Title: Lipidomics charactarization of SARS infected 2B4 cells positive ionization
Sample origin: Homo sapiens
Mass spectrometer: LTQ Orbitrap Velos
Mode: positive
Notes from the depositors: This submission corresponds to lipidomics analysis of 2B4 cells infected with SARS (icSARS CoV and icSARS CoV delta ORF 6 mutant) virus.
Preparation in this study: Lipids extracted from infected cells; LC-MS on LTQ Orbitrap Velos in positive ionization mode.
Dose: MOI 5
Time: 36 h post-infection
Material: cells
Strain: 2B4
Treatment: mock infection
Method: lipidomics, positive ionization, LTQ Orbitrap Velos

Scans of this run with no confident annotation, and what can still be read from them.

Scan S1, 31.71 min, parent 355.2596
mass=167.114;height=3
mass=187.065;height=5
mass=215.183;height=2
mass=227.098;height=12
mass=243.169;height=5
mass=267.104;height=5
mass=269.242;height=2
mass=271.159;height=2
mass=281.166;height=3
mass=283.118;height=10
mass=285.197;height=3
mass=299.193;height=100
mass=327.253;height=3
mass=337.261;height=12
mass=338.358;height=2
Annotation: Ion formula probably C24H35O2+. A better scan would help confirm this. Some main peaks are unassigned, so the spectrum may be mixed.

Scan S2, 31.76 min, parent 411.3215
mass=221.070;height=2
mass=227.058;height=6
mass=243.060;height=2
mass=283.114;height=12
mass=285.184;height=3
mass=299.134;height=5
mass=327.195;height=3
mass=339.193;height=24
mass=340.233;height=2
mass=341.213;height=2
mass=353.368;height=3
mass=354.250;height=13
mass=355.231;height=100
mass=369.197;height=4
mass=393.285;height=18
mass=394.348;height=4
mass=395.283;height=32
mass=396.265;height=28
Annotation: Ion formula probably C28H43O2+. A better scan would help confirm this. Some main peaks are unassigned, so the spectrum may be mixed.

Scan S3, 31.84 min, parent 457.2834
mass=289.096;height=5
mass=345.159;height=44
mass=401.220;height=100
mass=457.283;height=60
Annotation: Ion C28H42O3P+, likely [M+H]+ of C28H41O3P; structure open. Estimated probability 0.71.
Annotated peaks: 289.096: C16H18O3P+; 345.159: C20H26O3P+; 401.220: C24H34O3P+ (loss of C4H8); 457.283: C28H42O3P+ (precursor)
Ranked candidates for C28H41O3P [M+H]+: CC(C)(C)c1cc(C(C)(C)C)c2op(O)oc3c(C(C)(C)C)cc(C(C)(C)C)cc3c2c1, p=0.27; something else, p=0.73

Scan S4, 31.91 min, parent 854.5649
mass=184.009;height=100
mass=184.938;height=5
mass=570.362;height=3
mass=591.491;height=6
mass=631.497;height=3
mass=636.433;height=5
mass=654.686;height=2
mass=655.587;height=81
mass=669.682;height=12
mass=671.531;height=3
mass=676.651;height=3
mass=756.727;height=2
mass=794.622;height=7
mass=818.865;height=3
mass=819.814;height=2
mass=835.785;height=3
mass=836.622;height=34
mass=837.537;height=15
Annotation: Ion formula probably C50H81NO8P+. A better scan would help confirm this.

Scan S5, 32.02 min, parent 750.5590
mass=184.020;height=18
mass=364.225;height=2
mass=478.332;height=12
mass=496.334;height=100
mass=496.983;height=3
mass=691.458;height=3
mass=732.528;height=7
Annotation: Ion formula probably C40H81NO9P+. A better scan would help confirm this. Some main peaks are unassigned, so the spectrum may be mixed.

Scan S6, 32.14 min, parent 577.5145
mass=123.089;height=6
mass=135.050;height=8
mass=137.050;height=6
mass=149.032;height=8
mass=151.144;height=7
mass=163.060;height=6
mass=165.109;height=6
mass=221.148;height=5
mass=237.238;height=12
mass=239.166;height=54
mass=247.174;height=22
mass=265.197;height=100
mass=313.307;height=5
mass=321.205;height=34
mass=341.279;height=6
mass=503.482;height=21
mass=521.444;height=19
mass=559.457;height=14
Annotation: The ion is C37H69O4+. A better scan would help confirm this.

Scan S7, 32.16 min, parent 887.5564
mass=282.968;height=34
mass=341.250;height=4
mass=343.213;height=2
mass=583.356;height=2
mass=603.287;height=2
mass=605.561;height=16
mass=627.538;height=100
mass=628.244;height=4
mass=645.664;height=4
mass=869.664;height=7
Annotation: Ion formula probably C47H84O13P+. A better scan would help confirm this.

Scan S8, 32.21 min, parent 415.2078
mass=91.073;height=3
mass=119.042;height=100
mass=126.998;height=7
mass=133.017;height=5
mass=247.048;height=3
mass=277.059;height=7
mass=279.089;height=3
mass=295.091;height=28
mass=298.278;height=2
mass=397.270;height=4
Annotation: Ion formula probably C24H31O6+. A better scan would help confirm this. Some main peaks are unassigned, so the spectrum may be mixed.

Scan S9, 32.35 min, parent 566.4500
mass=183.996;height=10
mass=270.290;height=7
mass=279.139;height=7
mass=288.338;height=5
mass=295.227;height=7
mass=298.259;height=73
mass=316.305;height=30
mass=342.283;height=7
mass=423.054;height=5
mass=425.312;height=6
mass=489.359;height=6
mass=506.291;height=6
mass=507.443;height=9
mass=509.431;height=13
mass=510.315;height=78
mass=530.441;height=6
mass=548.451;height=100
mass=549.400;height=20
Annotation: The ion is C30H65NO6P+. A better scan would help confirm this.

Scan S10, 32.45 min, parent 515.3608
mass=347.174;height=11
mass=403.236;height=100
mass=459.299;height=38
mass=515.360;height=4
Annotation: [M+H]+ of C32H51O3P; a weak lead is Irgafos 38, CCOP(Oc1c(C)cc(C(C)(C)C)cc1C(C)(C)C)Oc1c(C)cc(C(C)(C)C)cc1C(C)(C)C or something close to it. Likely class: Benzene and substituted derivatives. Estimated probability 0.52.
Annotated peaks: 347.174: C20H28O3P+; 403.236: C24H36O3P+; 459.299: C28H44O3P+ (loss of C4H8); 515.360: C32H52O3P+ (precursor)
Ranked candidates for C32H51O3P [M+H]+: Irgafos 38, CCOP(Oc1c(C)cc(C(C)(C)C)cc1C(C)(C)C)Oc1c(C)cc(C(C)(C)C)cc1C(C)(C)C, p=0.21; CCCCOP(Oc1ccc(C(C)(C)C)cc1C(C)(C)C)Oc1ccc(C(C)(C)C)cc1C(C)(C)C (in silico), p=0.07; tert-butyl bis(2,4-ditert-butylphenyl) phosphite, CC(C)(C)OP(Oc1ccc(C(C)(C)C)cc1C(C)(C)C)Oc1ccc(C(C)(C)C)cc1C(C)(C)C, p=0.07; something else, p=0.65

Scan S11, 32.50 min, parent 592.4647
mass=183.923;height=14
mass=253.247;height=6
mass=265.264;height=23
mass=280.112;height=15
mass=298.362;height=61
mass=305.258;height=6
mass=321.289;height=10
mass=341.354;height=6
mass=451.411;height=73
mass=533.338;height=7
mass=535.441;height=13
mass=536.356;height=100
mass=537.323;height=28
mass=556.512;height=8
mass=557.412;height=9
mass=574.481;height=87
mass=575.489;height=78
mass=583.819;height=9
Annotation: The ion is C32H67NO6P+. A better scan would help confirm this.

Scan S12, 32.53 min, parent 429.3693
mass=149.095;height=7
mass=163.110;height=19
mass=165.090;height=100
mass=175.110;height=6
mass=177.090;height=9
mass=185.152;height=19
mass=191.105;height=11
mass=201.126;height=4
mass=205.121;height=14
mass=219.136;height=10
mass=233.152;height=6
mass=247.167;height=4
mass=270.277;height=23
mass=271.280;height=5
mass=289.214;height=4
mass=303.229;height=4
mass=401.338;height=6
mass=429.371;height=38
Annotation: The ion is C29H49O2+. A better scan would help confirm this. Estimated probability 0.91.
Annotated peaks: 149.095: C10H13O+; 163.110: C11H15O+; 165.090: C10H13O2+; 175.110: C12H15O+; 177.090: C11H13O2+; 185.152: C11H21O2+; 191.105: C12H15O2+; 205.121: C13H17O2+; 219.136: C14H19O2+; 233.152: C15H21O2+; 401.338: C27H45O2+ (loss of C2H4); 429.371: C29H49O2+ (precursor)

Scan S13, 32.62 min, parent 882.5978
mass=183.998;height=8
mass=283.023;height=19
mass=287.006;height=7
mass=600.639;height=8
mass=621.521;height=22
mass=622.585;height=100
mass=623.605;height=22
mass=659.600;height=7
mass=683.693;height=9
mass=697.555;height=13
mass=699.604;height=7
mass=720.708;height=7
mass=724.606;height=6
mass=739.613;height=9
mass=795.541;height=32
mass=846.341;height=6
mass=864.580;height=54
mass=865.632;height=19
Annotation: Ion formula probably C45H89NO13P+. This ion alone may not settle the call.

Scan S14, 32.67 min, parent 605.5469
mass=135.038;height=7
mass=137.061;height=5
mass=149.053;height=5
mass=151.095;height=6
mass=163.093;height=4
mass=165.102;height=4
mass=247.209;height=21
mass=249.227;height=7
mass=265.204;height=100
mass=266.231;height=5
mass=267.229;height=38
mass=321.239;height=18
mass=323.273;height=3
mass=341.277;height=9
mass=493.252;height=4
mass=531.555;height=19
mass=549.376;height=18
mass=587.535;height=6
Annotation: The ion is C39H73O4+. A better scan would help confirm this.

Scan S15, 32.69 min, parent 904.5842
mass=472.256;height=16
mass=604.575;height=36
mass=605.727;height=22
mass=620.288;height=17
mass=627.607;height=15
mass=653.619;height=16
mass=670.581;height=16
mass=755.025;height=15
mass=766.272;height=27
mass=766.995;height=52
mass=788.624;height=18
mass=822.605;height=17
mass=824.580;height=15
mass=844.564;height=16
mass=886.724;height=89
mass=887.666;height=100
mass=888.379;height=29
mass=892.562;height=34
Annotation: Ion formula probably C47H87NO13P+. Some main peaks are unassigned, so the spectrum may be mixed.

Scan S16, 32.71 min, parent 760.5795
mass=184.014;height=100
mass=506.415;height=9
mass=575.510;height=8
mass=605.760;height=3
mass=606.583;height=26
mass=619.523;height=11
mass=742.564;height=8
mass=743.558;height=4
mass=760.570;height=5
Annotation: Tentatively the lipid PC 34:1 (C42H82NO8P, [M+H]+). Estimated probability 0.63.
Annotated peaks: 184.014: C7H7NO3P+; 506.415: C31H56NO4+; 575.510: C34H72O4P+; 619.523: C39H71O5+

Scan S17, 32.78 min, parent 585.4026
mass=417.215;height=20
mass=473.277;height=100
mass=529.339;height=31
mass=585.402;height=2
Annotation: Ion formula probably C36H58O4P+. Likely class: Benzene and substituted derivatives. Estimated probability 0.60.
Annotated peaks: 417.215: C24H34O4P+; 473.277: C28H42O4P+; 529.339: C32H50O4P+ (loss of C4H8); 585.402: C36H58O4P+ (precursor)

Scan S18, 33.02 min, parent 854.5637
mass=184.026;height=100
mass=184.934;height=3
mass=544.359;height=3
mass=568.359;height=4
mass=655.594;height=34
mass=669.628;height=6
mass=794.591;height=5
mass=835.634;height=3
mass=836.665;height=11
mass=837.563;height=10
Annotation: Ion formula probably C50H81NO8P+. A better scan would help confirm this. Estimated probability 0.71.
Annotated peaks: 184.026: C8H9O3P+•; 669.628: C49H81+

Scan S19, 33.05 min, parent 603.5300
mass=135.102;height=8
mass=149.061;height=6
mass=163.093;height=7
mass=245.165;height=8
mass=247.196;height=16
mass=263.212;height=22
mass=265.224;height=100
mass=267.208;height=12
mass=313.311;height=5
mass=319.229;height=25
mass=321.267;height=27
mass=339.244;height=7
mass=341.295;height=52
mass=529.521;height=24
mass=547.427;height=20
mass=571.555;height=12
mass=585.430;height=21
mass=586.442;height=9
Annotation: The ion is C39H71O4+. A better scan would help confirm this.

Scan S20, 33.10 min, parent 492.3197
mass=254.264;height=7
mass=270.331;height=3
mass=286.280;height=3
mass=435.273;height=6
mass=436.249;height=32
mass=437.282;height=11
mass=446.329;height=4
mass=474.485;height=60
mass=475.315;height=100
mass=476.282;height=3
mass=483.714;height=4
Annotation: Ion formula probably C28H47NO4P+. This ion alone may not settle the call. Some main peaks are unassigned, so the spectrum may be mixed.

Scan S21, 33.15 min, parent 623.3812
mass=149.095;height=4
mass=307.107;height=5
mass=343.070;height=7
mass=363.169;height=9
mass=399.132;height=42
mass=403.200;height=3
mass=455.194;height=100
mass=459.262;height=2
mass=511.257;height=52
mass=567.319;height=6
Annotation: Candidate ion formulas, none certain: C38H56O5P+, score 0.30. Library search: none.

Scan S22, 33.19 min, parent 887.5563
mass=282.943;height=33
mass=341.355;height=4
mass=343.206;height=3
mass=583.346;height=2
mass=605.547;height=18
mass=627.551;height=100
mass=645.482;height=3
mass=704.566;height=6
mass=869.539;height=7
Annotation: Ion C45H85NaO13P+, likely [M+Na]+ of C45H85O13P; structure open. Likely class: Glycerophospholipids. A better scan would help confirm this. Estimated probability 0.92.
Annotated peaks: 605.547: C39H73O4+; 627.551: C38H75O6+

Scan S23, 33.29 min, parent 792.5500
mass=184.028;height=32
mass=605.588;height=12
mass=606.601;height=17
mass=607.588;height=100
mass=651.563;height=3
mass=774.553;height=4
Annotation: Ion formula probably C45H79NO8P+. A better scan would help confirm this.

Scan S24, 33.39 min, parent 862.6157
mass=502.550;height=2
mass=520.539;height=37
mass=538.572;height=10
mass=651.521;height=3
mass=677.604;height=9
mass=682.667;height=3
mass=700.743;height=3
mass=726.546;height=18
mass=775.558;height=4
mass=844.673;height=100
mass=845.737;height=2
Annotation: Ion formula probably C46H88NO13+. A better scan would help confirm this. Some main peaks are unassigned, so the spectrum may be mixed.

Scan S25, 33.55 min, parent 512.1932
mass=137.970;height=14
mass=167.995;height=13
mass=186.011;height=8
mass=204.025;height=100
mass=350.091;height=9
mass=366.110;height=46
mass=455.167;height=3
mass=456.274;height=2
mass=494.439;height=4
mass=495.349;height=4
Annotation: [M+H-H2O]+ of C20H35NO15; a weak lead is globo-H, CC(=O)NC1C(O)OC(CO)C(O)C1OC1OC(CO)C(O)C(O)C1OC1OC(C)C(O)C(O)C1O or something close to it. Likely class: Organooxygen compounds. A better scan would help confirm this. Estimated probability 0.52.
Annotated peaks: 204.025: C7H8O7+•; 350.091: C9H20NO13+
Ranked candidates for C20H35NO15 [M+H-H2O]+: globo-H, CC(=O)NC1C(O)OC(CO)C(O)C1OC1OC(CO)C(O)C(O)C1OC1OC(C)C(O)C(O)C1O, p=0.28; Glycan Le-X Trisaccharide, CC(=O)NC1C(O)OC(CO)C(OC2OC(CO)C(O)C(O)C2O)C1OC1OC(C)C(O)C(O)C1O, p=0.07; Glycan Le-A Trisaccharide, CC(=O)NC1C(O)OC(CO)C(OC2OC(C)C(O)C(O)C2O)C1OC1OC(CO)C(O)C(O)C1O, p=0.05; something else, p=0.60
